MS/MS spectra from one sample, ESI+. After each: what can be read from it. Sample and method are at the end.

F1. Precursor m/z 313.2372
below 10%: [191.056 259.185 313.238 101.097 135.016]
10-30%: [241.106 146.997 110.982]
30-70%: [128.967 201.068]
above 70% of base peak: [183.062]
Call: The ion is C18H33O4+. A better scan would help confirm this. Some main peaks are unassigned, so the spectrum may be mixed. Retention time: 14.0 min.

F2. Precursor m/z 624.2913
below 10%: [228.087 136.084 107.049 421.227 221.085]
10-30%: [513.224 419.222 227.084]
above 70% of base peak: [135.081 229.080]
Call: By mass alone: 135.081 C9H11O+, 107.049 C7H7O+. Retention time: 14.0 min.

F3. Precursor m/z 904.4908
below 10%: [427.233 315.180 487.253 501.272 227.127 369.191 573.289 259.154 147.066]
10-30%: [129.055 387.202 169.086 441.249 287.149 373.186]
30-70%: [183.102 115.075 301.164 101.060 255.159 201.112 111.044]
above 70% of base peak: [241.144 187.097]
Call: By mass alone: 129.055 C6H9O3+, 115.075 C6H11O2+, 111.044 C6H7O2+, 101.060 C5H9O2+. Retention time: 14.1 min.

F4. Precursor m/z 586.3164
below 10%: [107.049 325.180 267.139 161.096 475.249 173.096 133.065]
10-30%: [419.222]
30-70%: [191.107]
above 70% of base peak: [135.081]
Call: [M+NH4]+ of C36H40O6; best candidate, uncertain: CC(C)(c1ccc(O)cc1)c1ccc(OCC(O)COc2ccc(C(C)(C)c3ccc(OCC4CO4)cc3)cc2)cc1. Retention time: 14.1 min.
Assigned peaks: m/z 419.222 C27H31O4+ | m/z 325.180 C21H25O3+ | m/z 267.139 C18H19O2+ | m/z 191.107 C12H15O2+ | m/z 135.081 C9H11O+ | m/z 107.049 C7H7O+
Candidates for C36H40O6 [M+NH4]+, with the chance of each: CC(C)(c1ccc(O)cc1)c1ccc(OCC(O)COc2ccc(C(C)(C)c3ccc(OCC4CO4)cc3)cc2)cc1 0.57 | CC1(C)c2ccc(cc2)OCC(O)COc2ccc(cc2)C(C)(C)c2ccc(cc2)OCC(O)COc2ccc1cc2 0.12 | not listed 0.31

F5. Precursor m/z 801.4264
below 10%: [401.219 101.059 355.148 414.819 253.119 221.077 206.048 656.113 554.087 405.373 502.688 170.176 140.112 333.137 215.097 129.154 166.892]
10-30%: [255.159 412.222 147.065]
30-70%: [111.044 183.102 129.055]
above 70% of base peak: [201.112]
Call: Tentative composition C40H65O16+. Retention time: 14.6 min.
Assigned peaks: m/z 405.373 C27H49O2+ | m/z 401.219 C20H33O8+ | m/z 355.148 C28H19+ | m/z 255.159 C14H23O4+ | m/z 201.112 C10H17O4+ | m/z 183.102 C10H15O3+ | m/z 147.065 C6H11O4+ | m/z 129.055 C6H9O3+ | m/z 111.044 C6H7O2+ | m/z 101.059 C5H9O2+
Candidates, with the chance of each: (AA-BD)2 cylic, O=C1CCCCC(=O)OCCCCOC(=O)CCCCC(=O)OCCCCO1 as [2M+H]+ 0.17 | O=C1CCCCC(=O)OCCCCOC(=O)CCCCC(=O)OCCCCOC(=O)CCCCC(=O)OCCCCOC(=O)CCCCC(=O)OCCCCO1 as [M+H]+ 0.11 | CC1COC(=O)CCCCC(=O)OCC(C)COC(=O)CCCCC(=O)OC1 as [2M+H]+ (in silico) 0.03 | CC1OC(=O)CCCCC(=O)OC(C)C(C)OC(=O)CCCCC(=O)OC1C as [2M+H]+ (in silico) 0.03 | not listed 0.66

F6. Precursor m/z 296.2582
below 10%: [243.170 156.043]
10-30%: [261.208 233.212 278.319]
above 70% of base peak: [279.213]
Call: The ion is C18H34NO2+. A better scan would help confirm this. Some main peaks are unassigned, so the spectrum may be mixed. Retention time: 14.7 min.

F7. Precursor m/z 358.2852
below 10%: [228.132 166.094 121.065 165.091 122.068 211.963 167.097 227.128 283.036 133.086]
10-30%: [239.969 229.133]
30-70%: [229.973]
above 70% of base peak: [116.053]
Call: By mass alone: 121.065 C8H9O+. Retention time: 14.9 min.

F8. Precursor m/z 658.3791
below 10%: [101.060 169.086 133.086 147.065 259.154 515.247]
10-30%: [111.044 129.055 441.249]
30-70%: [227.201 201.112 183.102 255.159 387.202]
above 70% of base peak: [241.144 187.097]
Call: Candidate ion formulas, none certain: C33H56NO12+ 0.72. If right, neutral C33H52O12, [M+NH4]+. Assuming C33H56NO12+: fragments: 441.249 C23H37O8+, 387.202 C19H31O8+, 255.159 C14H23O4+, 241.144 C13H21O4+, 227.201 C14H27O2+, 201.112 C10H17O4+, 187.097 C9H15O4+, 183.102 C10H15O3+, 169.086 C9H13O3+, 147.065 C6H11O4+, 133.086 C6H13O3+, 129.055 C6H9O3+, 111.044 C6H7O2+, 101.060 C5H9O2+. Retention time: 15.0 min.

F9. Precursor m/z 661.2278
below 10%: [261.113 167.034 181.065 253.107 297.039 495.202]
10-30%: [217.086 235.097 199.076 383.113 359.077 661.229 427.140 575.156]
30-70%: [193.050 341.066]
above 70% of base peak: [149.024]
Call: Tentative composition C36H37O12+. Retention time: 15.4 min.
Assigned peaks: m/z 661.229 C36H37O12+ precursor | m/z 575.156 C31H27O11+ | m/z 427.140 C23H23O8+ | m/z 383.113 C21H19O7+ | m/z 359.077 C18H15O8+ | m/z 341.066 C18H13O7+ | m/z 261.113 C15H17O4+ | m/z 235.097 C13H15O4+ | m/z 217.086 C13H13O3+ | m/z 199.076 C13H11O2+ | m/z 193.050 C10H9O4+ | m/z 149.024 C8H5O3+
Candidates for C36H36O12 [M+H]+, with the chance of each: CC1(C)COC(=O)c2ccccc2C(=O)OCCOC(=O)c2ccccc2C(=O)OCC(C)(C)COC(=O)c2ccccc2C(=O)OC1 (in silico) 0.15 | not listed 0.85

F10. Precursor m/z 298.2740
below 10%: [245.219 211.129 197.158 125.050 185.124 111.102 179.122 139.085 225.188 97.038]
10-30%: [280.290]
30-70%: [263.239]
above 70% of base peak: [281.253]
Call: The ion is C18H36NO2+. A better scan would help confirm this. Some main peaks are unassigned, so the spectrum may be mixed. Retention time: 15.6 min.

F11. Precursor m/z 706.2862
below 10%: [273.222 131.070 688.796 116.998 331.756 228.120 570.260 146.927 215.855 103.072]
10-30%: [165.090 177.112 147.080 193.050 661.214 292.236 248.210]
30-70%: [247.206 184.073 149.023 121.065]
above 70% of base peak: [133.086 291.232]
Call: Candidate ion formulas, none certain: C26H48N3O19+ 0.19. By mass alone: 133.086 C6H13O3+, 131.070 C6H11O3+, 121.065 C8H9O+. Retention time: 15.7 min.

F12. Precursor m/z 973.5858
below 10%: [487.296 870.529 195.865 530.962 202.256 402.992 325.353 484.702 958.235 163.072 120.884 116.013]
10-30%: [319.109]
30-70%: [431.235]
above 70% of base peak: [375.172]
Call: Tentative composition C58H87O8P2+. Retention time: 15.7 min.
Assigned peaks: m/z 375.172 C21H28O4P+ | m/z 319.109 C17H20O4P+
Candidates for C29H43O4P [2M+H]+, with the chance of each: CC(C)(C)c1cc2c(c(C(C)(C)C)c1)OP(=O)(O)Oc1c(cc(C(C)(C)C)cc1C(C)(C)C)C2 0.30 | not listed 0.70

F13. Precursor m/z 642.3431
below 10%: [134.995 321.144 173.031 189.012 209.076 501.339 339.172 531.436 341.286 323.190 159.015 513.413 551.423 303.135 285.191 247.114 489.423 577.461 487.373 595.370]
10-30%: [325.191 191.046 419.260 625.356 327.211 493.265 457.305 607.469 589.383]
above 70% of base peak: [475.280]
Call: The ion is C39H48NO7+. A better scan would help confirm this. Retention time: 15.8 min.

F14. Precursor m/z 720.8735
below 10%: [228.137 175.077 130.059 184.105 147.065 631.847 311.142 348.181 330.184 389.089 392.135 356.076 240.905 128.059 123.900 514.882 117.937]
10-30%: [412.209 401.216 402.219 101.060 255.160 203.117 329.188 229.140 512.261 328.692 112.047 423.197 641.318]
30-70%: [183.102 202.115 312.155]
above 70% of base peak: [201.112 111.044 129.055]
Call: By mass alone: 147.065 C6H11O4+, 129.055 C6H9O3+, 111.044 C6H7O2+, 101.060 C5H9O2+. Retention time: 16.0 min.

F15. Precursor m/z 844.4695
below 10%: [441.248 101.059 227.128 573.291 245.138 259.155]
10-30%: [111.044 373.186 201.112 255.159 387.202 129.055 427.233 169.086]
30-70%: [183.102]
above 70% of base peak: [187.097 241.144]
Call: Ion C42H70NO16+, likely [M+NH4]+ of C42H66O16; structure open. Retention time: 16.3 min.
Assigned peaks: m/z 441.248 C23H37O8+ | m/z 427.233 C22H35O8+ | m/z 387.202 C19H31O8+ | m/z 373.186 C18H29O8+ | m/z 255.159 C14H23O4+ | m/z 241.144 C13H21O4+ | m/z 227.128 C12H19O4+ | m/z 201.112 C10H17O4+ | m/z 187.097 C9H15O4+ | m/z 183.102 C10H15O3+ | m/z 169.086 C9H13O3+ | m/z 129.055 C6H9O3+ | m/z 111.044 C6H7O2+ | m/z 101.059 C5H9O2+

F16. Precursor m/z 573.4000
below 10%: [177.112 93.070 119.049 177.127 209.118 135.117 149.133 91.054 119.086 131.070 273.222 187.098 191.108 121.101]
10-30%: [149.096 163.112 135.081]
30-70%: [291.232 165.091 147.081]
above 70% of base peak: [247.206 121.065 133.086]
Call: [M+H]+ of C31H56O9; best candidate, uncertain: CCCCCCCCCc1ccc(OCCOCCOCCOCCOCCOCCOCCOCCO)cc1. Retention time: 16.3 min.
Assigned peaks: m/z 291.232 C19H31O2+ | m/z 247.206 C17H27O+ | m/z 209.118 C12H17O3+ | m/z 177.127 C12H17O+ | m/z 165.091 C10H13O2+ | m/z 163.112 C11H15O+ | m/z 149.096 C10H13O+ | m/z 147.081 C10H11O+ | m/z 135.081 C9H11O+ | m/z 121.065 C8H9O+ | m/z 119.049 C8H7O+ | m/z 93.070 C7H9+
Candidates for C31H56O9 [M+H]+, with the chance of each: CCCCCCCCCc1ccc(OCCOCCOCCOCCOCCOCCOCCOCCO)cc1 0.54 | CCCCCCC(C)(C)c1ccc(OCCOCCOCCOCCOCCOCCOCCOCCO)cc1 0.03 | CCC(C)CCC(CC)c1ccc(OCCOCCOCCOCCOCCOCCOCCOCCO)cc1 0.03 | not listed 0.40

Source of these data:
Organism: Homo sapiens
Instrument: LTQ Orbitrap Velos
Preparation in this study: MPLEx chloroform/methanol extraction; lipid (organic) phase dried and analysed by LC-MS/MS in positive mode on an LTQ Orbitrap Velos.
This injection: method: lipidomics, positive mode; treatment: icMERS-CoV infection; material: Calu-3 2B4 cells; time: 12 hours
Dataset: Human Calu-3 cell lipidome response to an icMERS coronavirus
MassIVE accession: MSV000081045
